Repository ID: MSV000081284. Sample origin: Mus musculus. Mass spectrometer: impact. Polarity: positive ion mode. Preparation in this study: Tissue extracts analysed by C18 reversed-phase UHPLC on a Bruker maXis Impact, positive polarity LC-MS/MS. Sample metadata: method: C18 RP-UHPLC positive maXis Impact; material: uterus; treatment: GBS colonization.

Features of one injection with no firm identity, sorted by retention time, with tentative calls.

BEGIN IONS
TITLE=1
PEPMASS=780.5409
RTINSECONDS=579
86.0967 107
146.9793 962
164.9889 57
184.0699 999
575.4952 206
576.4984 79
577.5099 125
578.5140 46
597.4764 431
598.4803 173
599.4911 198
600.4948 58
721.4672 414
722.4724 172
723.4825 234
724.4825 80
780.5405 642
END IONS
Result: Losses from the precursor: C3H9N to 721.4672. By mass alone: 86.0967 C5H12N+.

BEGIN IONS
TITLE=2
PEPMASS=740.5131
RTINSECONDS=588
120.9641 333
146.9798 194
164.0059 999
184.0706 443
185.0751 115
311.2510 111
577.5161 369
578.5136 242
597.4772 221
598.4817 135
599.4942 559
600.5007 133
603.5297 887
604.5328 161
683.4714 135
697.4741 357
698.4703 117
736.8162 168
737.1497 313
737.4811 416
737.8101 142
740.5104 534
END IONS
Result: Losses from the precursor: C2H8NO4P to 599.4942.

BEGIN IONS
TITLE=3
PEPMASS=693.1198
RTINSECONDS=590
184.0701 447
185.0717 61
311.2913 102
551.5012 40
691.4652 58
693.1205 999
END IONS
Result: Reads as inorganic or metal-containing ion. This scan alone may not settle the call.

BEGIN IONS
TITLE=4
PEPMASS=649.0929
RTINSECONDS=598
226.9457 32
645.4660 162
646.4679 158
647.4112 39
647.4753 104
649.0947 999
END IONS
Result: Reads as inorganic or metal-containing ion. This scan alone may not settle the call.

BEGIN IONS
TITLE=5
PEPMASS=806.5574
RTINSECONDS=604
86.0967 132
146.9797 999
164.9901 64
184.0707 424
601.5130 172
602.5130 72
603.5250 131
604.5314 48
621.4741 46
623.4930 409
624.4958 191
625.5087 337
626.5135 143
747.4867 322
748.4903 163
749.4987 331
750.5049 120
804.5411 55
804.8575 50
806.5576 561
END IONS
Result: Losses from the precursor: C3H9N to 747.4867. By mass alone: 86.0967 C5H12N+.

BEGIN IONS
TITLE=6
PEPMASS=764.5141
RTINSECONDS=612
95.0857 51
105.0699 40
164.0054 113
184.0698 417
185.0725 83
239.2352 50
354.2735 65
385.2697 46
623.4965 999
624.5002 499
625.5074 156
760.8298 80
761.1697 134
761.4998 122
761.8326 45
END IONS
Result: Losses from the precursor: C2H8NO4P to 623.4965. By mass alone: 95.0857 C7H11+.

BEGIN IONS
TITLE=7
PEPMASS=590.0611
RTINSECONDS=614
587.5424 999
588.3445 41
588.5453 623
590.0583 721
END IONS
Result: Reads as inorganic or metal-containing ion.

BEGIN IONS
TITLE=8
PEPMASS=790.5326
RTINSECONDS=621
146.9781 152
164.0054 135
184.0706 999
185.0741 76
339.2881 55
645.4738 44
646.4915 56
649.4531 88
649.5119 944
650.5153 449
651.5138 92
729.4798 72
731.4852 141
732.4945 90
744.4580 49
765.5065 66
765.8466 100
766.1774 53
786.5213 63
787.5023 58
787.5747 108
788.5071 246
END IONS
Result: Composition C45H77NO8P+; not identified further. This scan alone may not settle the call.

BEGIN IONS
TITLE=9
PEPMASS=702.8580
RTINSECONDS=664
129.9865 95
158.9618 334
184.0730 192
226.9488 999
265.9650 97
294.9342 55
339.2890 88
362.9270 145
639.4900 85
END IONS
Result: Probably not a sample metabolite as such: salt cluster ion, C7H14O21P2Na9+.

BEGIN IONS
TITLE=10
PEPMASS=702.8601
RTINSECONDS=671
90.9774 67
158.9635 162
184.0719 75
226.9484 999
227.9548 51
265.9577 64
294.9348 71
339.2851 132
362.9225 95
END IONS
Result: Probably not a sample metabolite as such: salt cluster ion, C7H14O21P2Na9+. This scan alone may not settle the call.

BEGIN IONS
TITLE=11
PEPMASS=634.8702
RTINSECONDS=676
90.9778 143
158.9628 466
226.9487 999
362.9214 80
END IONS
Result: Reads as inorganic or metal-containing ion.

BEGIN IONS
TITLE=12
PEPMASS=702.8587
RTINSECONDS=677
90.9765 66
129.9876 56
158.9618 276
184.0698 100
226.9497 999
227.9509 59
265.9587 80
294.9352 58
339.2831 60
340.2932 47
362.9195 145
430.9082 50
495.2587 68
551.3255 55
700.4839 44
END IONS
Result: Probably not a sample metabolite as such: salt cluster ion, C7H14O21P2Na9+.

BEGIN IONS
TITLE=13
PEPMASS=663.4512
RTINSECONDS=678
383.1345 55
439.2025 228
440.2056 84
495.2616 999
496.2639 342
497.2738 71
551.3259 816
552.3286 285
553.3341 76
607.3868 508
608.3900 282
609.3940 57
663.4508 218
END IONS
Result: Composition C42H64O4P+; not identified further. This scan alone may not settle the call.

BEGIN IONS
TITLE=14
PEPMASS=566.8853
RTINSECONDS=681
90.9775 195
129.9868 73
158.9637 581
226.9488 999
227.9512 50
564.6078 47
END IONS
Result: Reads as inorganic or metal-containing ion.

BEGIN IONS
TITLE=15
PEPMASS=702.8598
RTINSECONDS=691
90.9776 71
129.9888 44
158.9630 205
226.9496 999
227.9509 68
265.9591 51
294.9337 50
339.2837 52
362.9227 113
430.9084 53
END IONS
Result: Probably not a sample metabolite as such: salt cluster ion, C7H14O21P2Na9+. This scan alone may not settle the call.
